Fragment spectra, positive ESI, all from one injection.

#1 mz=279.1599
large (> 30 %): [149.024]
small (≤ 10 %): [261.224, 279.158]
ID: [M+H]+ of C16H22O4; a weak lead is Dibutyl phthalate, CCCCOC(=O)c1ccccc1C(=O)OCCCC or something close to it. Class: Benzene and substituted derivatives. (p = 0.52). tR 6.4 min.
Fragment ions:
  279.158 precursor
  149.024 C8H5O3+
Ranked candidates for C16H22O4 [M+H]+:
  Dibutyl phthalate, CCCCOC(=O)c1ccccc1C(=O)OCCCC, p=0.52
  Diisobutyl phthalate, CC(C)COC(=O)c1ccccc1C(=O)OCC(C)C, p=0.07
  MEHP, CCCCC(CC)COC(=O)c1ccccc1C(=O)O, p=0.05
  not listed, p=0.36

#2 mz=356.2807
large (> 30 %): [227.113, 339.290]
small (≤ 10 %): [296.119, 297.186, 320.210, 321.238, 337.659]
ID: Ion formula C20H38NO4+; adduct and structure open. A better scan would help confirm this. tR 6.5 min.

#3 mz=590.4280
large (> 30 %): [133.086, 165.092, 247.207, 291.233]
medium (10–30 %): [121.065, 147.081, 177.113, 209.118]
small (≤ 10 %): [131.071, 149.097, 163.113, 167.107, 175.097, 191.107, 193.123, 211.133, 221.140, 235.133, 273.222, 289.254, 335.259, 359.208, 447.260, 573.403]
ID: [M+NH4]+ of C31H56O9; a weak lead is CCCCCCCCCc1ccc(OCCOCCOCCOCCOCCOCCOCCOCCO)cc1 or something close to it. (p = 0.52). tR 6.5 min.
Fragment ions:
  447.260 C22H39O9+
  291.233 C19H31O2+
  273.222 C19H29O+
  247.207 C17H27O+
  209.118 C12H17O3+
  191.107 C12H15O2+
  165.092 C10H13O2+
  149.097 C10H13O+
  147.081 C10H11O+
  131.071 C6H11O3+
  121.065 C8H9O+
Ranked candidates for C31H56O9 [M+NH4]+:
  CCCCCCCCCc1ccc(OCCOCCOCCOCCOCCOCCOCCOCCO)cc1, p=0.32
  CCCCCCC(C)(C)c1ccc(OCCOCCOCCOCCOCCOCCOCCOCCO)cc1, p=0.06
  CCC(C)CCC(CC)c1ccc(OCCOCCOCCOCCOCCOCCOCCOCCO)cc1, p=0.04
  CCCCC(CCCC)c1ccc(OCCOCCOCCOCCOCCOCCOCCOCCO)cc1, p=0.04
  CCCCCC(C)(CC)c1ccc(OCCOCCOCCOCCOCCOCCOCCOCCO)cc1, p=0.03
  not listed, p=0.51

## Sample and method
Species: Homo sapiens
MS platform: LTQ Velos ETD
Clinical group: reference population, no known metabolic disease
Method: LC-MS/MS lipidomics, positive mode
Material: cerebrospinal fluid
Study: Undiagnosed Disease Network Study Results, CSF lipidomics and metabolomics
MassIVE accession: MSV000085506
